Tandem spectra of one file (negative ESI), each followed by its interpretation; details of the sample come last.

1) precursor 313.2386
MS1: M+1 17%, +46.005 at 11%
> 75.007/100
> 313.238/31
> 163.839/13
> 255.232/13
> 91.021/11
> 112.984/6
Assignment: Ion C18H33O4-, likely [M-H]- of C18H34O4; structure open. Much of the strong signal is not assigned to this ion. Observed at 1585 s. Energy setting: 21.5.

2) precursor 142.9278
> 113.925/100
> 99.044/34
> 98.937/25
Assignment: Reads as inorganic or metal-containing ion. Estimated probability 0.80. The spectrum may be mixed. Observed at 1584 s. Energy setting: 21.5.

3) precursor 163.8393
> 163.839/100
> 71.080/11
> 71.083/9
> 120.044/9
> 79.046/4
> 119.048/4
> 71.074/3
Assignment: Reads as inorganic or metal-containing ion. This scan alone may not settle the call. Estimated probability 0.78. Observed at 1584 s. Energy setting: 21.5.

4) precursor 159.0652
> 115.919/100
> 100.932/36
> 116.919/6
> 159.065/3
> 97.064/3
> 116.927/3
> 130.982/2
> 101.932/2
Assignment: Reads as inorganic or metal-containing ion. Estimated probability 0.80. The spectrum may be mixed. Observed at 1590 s. Energy setting: 21.5.

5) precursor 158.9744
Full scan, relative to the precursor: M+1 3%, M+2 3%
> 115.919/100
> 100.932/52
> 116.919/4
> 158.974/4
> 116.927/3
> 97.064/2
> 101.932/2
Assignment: Reads as inorganic or metal-containing ion. Estimated probability 0.80. Observed at 1584 s. Energy setting: 21.5.

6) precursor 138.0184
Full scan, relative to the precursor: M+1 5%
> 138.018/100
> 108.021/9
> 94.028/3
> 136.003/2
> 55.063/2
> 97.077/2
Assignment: Reads as inorganic or metal-containing ion. This scan alone may not settle the call. Estimated probability 0.78. Observed at 1591 s. Energy setting: 21.5.

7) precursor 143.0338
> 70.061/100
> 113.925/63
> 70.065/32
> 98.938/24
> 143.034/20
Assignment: Reads as inorganic or metal-containing ion. This scan alone may not settle the call. Estimated probability 0.78. The spectrum may be mixed. Observed at 1586 s. Energy setting: 21.5.

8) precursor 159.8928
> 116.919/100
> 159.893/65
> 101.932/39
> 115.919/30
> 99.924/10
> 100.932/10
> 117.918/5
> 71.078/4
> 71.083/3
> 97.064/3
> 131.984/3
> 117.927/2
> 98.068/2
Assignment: Reads as inorganic or metal-containing ion. Estimated probability 0.80. The spectrum may be mixed. Observed at 1591 s. Energy setting: 21.5.

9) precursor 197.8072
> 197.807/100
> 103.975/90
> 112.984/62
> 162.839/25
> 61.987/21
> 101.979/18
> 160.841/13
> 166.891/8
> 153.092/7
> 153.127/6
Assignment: Reads as inorganic or metal-containing ion. Estimated probability 0.80. The spectrum may be mixed. Observed at 1584 s. Energy setting: 21.5.

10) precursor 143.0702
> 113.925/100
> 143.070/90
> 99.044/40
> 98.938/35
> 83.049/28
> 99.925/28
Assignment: Reads as inorganic or metal-containing ion. Estimated probability 0.80. The spectrum may be mixed. Observed at 1584 s. Energy setting: 21.5.

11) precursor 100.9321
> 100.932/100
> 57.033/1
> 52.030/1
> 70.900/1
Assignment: Reads as inorganic or metal-containing ion. This scan alone may not settle the call. Estimated probability 0.78. Observed at 1589 s. Energy setting: 21.5.

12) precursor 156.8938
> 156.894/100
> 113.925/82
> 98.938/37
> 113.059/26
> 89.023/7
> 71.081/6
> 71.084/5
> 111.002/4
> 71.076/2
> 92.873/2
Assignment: Reads as inorganic or metal-containing ion. Estimated probability 0.80. The spectrum may be mixed. Observed at 1587 s. Energy setting: 21.5.

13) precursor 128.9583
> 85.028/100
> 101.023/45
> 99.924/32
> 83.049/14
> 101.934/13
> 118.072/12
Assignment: Reads as inorganic or metal-containing ion. This scan alone may not settle the call. Estimated probability 0.78. The spectrum may be mixed. Observed at 1583 s. Energy setting: 21.5.

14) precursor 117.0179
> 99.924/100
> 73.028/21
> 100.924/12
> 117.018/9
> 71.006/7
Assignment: Reads as inorganic or metal-containing ion. Estimated probability 0.80. The spectrum may be mixed. Observed at 1588 s. Energy setting: 21.5.

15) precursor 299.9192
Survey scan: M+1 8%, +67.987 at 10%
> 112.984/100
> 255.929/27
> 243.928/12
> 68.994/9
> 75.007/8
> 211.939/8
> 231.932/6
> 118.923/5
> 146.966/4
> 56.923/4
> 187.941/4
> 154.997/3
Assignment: Reads as inorganic or metal-containing ion. Estimated probability 0.80. Observed at 1587 s. Energy setting: 21.5.

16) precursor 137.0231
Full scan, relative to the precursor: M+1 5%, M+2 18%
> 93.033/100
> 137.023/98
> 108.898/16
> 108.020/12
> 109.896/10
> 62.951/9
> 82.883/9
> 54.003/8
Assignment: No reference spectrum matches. No confident formula. Neutral losses: CO2 to 93.033. Observed at 1589 s. Energy setting: 21.5.

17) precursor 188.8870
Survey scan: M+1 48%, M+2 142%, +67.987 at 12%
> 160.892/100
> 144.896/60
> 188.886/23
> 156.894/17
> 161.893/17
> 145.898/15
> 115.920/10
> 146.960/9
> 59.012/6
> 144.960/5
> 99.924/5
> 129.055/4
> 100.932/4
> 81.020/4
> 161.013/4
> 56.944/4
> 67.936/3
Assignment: Reads as inorganic or metal-containing ion. Estimated probability 0.80. Observed at 1584 s. Energy setting: 21.5.

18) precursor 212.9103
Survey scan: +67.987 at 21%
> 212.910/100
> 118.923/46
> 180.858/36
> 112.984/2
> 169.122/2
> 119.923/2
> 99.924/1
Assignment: Reads as inorganic or metal-containing ion. Estimated probability 0.80. Observed at 1591 s. Energy setting: 21.5.

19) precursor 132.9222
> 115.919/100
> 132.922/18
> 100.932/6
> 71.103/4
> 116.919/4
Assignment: Reads as inorganic or metal-containing ion. This scan alone may not settle the call. Estimated probability 0.78. Observed at 1588 s. Energy setting: 21.5.

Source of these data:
Source: Solanum lycopersicum
Instrument: Thermo Q Exactive Plus Orbitrap
This injection: extract: isopropanol/chloroform/methanol lipid extraction; strain: Moneymaker; method: C30 reversed phase, negative mode; material: roots; treatment: control (no waterlogging); chromatography: Reversed phase; Thermo Accucore C30 (150 x 2.1mm,2.6um)
Dataset: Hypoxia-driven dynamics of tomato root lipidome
